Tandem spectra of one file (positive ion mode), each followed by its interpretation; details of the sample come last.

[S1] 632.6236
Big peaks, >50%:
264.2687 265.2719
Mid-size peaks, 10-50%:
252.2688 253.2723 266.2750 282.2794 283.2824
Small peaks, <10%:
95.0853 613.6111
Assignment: Best ion formula, uncertain: C42H80NO2+. What was isolated is the M+2 isotope of that ion. RT 3828 s.

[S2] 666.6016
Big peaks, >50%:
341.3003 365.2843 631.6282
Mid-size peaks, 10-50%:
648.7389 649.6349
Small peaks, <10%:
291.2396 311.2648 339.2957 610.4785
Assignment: Best ion formula, uncertain: C41H80NO5+. Much of the strong signal is not assigned to this ion. RT 3833 s.

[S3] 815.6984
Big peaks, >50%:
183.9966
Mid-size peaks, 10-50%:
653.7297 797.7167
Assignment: Best ion formula, uncertain: C47H96N2O6P+. Much of the strong signal is not assigned to this ion. RT 3835 s.

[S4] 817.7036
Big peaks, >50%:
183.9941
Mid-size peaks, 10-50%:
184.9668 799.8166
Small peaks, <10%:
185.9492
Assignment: Best ion formula, uncertain: C47H96N2O6P+. What was isolated is the M+2 isotope of that ion. RT 3836 s.

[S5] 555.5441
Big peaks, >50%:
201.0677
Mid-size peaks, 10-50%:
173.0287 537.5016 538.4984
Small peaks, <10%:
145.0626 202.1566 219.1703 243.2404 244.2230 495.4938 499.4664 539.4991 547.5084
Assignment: Best ion formula, uncertain: C34H71N2O3+. A better scan would help confirm this. RT 3838 s.

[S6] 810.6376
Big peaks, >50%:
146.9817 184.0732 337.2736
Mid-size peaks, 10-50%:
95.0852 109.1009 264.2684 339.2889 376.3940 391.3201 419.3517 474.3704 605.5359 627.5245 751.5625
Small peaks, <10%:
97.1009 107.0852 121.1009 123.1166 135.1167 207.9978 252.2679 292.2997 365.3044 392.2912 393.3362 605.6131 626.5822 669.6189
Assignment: Best ion formula, uncertain: C47H89NO7P+. (p = 0.59). RT 3845 s.
Peak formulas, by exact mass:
- 751.5625 = C44H80O7P+
- 669.6189 = C45H81O3+
- 627.5245 = C40H69NO4+•
- 474.3704 = C26H53NO4P+
- 419.3517 = C27H47O3+
- 393.3362 = C25H45O3+
- 392.2912 = C20H43NO4P+
- 391.3201 = C25H43O3+
- 376.3940 = C26H50N+
- 365.3044 = C23H41O3+
- 339.2889 = C21H39O3+
- 337.2736 = C21H37O3+
- 292.2997 = C20H38N+
- 264.2684 = C18H34N+
- 252.2679 = C17H34N+
- 184.0732 = C5H15NO4P+
- 135.1167 = C10H15+
- 123.1166 = C9H15+
- 121.1009 = C9H13+
- 109.1009 = C8H13+
- 107.0852 = C8H11+
- 97.1009 = C7H13+
- 95.0852 = C7H11+

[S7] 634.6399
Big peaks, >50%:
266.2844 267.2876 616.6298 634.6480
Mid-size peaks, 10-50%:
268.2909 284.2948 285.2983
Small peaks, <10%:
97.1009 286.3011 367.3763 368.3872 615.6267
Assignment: Best ion formula, uncertain: C42H82NO2+. What was isolated is the M+2 isotope of that ion. RT 3851 s.

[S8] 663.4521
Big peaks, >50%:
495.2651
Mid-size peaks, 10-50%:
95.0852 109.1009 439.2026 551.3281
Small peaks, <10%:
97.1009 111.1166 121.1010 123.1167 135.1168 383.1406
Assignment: Tentatively Tris(2,4-di-tert-butylphenyl)phosphate, CC(C)(C)c1ccc(OP(=O)(Oc2ccc(C(C)(C)C)cc2C(C)(C)C)Oc2ccc(C(C)(C)C)cc2C(C)(C)C)c(C(C)(C)C)c1 or a related isomer (C42H63O4P, [M+H]+). (p = 0.69). RT 3856 s.
Peak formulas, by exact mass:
- 551.3281 = C34H48O4P+
- 495.2651 = C30H40O4P+
- 439.2026 = C26H32O4P+
- 383.1406 = C22H24O4P+
- 135.1168 = C10H15+
- 123.1167 = C9H15+
- 121.1010 = C9H13+
- 111.1166 = C8H15+
- 109.1009 = C8H13+
- 97.1009 = C7H13+
- 95.0852 = C7H11+
Candidates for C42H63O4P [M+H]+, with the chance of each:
- 37% Tris(2,4-di-tert-butylphenyl)phosphate, CC(C)(C)c1ccc(OP(=O)(Oc2ccc(C(C)(C)C)cc2C(C)(C)C)Oc2ccc(C(C)(C)C)cc2C(C)(C)C)c(C(C)(C)C)c1
- 4% tris(3,5-ditert-butylphenyl) phosphate, CC(C)(C)c1cc(OP(=O)(Oc2cc(C(C)(C)C)cc(C(C)(C)C)c2)Oc2cc(C(C)(C)C)cc(C(C)(C)C)c2)cc(C(C)(C)C)c1
- 59% not listed

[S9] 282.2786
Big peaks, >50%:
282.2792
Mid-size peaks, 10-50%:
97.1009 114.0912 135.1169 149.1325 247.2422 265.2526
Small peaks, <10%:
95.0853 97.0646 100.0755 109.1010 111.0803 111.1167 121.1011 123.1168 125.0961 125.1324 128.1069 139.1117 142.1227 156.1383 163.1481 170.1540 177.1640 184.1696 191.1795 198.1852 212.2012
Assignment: Tentatively the lipid FA 18:1 amide (C18H35NO, [M+H]+). (p = 0.61). RT 3859 s.
Peak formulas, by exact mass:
- 282.2792 = C18H36NO+ (precursor)
- 265.2526 = C18H33O+
- 247.2422 = C18H31+
- 212.2012 = C13H26NO+
- 198.1852 = C12H24NO+
- 184.1696 = C11H22NO+
- 170.1540 = C10H20NO+
- 156.1383 = C9H18NO+
- 149.1325 = C11H17+
- 142.1227 = C8H16NO+
- 139.1117 = C9H15O+
- 135.1169 = C10H15+
- 128.1069 = C7H14NO+
- 125.1324 = C9H17+
- 125.0961 = C8H13O+
- 123.1168 = C9H15+
- 121.1011 = C9H13+
- 114.0912 = C6H12NO+
- 111.1167 = C8H15+
- 111.0803 = C7H11O+
- 109.1010 = C8H13+
- 100.0755 = C5H10NO+
- 97.1009 = C7H13+
- 97.0646 = C6H9O+
- 95.0853 = C7H11+

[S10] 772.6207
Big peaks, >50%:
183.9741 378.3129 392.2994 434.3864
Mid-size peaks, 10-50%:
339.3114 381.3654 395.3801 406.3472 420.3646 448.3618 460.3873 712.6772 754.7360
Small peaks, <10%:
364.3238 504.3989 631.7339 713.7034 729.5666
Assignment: Best ion formula, uncertain: C44H87NO7P+. A better scan would help confirm this. RT 3864 s.

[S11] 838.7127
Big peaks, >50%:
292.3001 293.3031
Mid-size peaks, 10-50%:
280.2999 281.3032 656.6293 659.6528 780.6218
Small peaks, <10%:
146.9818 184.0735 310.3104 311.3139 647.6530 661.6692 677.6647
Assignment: Tentatively the lipid HexCer 44:2;O2 (C50H95NO8, [M+H]+). (p = 0.58). RT 3867 s.
Peak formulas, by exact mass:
- 310.3104 = C20H40NO+
- 292.3001 = C20H38N+
- 280.2999 = C19H38N+

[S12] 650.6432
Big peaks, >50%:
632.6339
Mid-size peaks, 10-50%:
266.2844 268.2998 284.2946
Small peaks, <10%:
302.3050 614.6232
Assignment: Tentatively the lipid Cer 42:1;O2 (C42H83NO3, [M+H]+). (p = 0.67). RT 3872 s.
Peak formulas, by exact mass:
- 632.6339 = C42H82NO2+
- 614.6232 = C42H80NO+
- 302.3050 = C18H40NO2+
- 284.2946 = C18H38NO+
- 268.2998 = C18H38N+
- 266.2844 = C18H36N+

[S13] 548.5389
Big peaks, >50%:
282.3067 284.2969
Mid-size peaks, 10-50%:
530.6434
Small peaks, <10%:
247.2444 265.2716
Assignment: Best ion formula, uncertain: C36H70NO2+. Much of the strong signal is not assigned to this ion. RT 3878 s.

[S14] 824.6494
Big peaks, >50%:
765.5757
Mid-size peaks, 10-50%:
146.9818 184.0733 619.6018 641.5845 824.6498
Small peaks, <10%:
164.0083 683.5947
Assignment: Best ion formula, uncertain: C46H92NNaO7P+. (p = 0.64). RT 3880 s.
Peak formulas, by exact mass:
- 824.6498 = C46H92NNaO7P+ (precursor)
- 765.5757 = C43H83NaO7P+
- 164.0083 = C2H8NNaO4P+
- 146.9818 = C2H5NaO4P+

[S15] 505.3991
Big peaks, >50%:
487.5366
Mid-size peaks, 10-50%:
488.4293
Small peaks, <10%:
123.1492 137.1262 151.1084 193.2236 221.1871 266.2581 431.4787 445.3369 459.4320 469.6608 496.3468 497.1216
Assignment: Best ion formula, uncertain: C30H53N2O4+. A better scan would help confirm this. RT 3885 s.

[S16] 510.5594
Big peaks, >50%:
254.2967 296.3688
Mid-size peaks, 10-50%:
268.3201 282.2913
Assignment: Composition C34H72NO+; not identified further. A better scan would help confirm this. RT 3887 s.

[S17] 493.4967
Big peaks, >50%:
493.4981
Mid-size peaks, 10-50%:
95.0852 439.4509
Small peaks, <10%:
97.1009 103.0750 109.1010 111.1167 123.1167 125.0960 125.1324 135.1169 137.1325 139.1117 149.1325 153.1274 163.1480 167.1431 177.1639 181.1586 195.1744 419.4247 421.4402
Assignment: Best ion formula, uncertain: C33H65O2+. A better scan would help confirm this. (p = 0.72). RT 3888 s.
Peak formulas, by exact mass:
- 493.4981 = C33H65O2+ (precursor)
- 439.4509 = C29H59O2+
- 421.4402 = C29H57O+
- 419.4247 = C29H55O+
- 195.1744 = C13H23O+
- 181.1586 = C12H21O+
- 177.1639 = C13H21+
- 167.1431 = C11H19O+
- 163.1480 = C12H19+
- 153.1274 = C10H17O+
- 149.1325 = C11H17+
- 139.1117 = C9H15O+
- 137.1325 = C10H17+
- 135.1169 = C10H15+
- 125.1324 = C9H17+
- 125.0960 = C8H13O+
- 123.1167 = C9H15+
- 111.1167 = C8H15+
- 109.1010 = C8H13+
- 103.0750 = C5H11O2+
- 97.1009 = C7H13+
- 95.0852 = C7H11+

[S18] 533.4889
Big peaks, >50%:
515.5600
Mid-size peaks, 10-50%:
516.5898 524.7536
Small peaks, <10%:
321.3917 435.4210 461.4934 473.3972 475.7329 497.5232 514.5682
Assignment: Best ion formula, uncertain: C33H66NaO3+. This ion alone may not settle the call. RT 3890 s.

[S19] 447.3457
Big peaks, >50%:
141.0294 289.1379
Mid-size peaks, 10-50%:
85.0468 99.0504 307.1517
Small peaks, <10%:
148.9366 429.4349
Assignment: Best ion formula, uncertain: C28H47O4+. A better scan would help confirm this. Much of the strong signal is not assigned to this ion. RT 3890 s.

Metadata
Organism or sample type: Homo sapiens
Instrument: LTQ Orbitrap Velos
Time: 18 hours
Method: lipidomics, positive mode
Material: Calu-3 2B4 cells
Treatment: MERS-CoV delta16 mutant infection
Dataset: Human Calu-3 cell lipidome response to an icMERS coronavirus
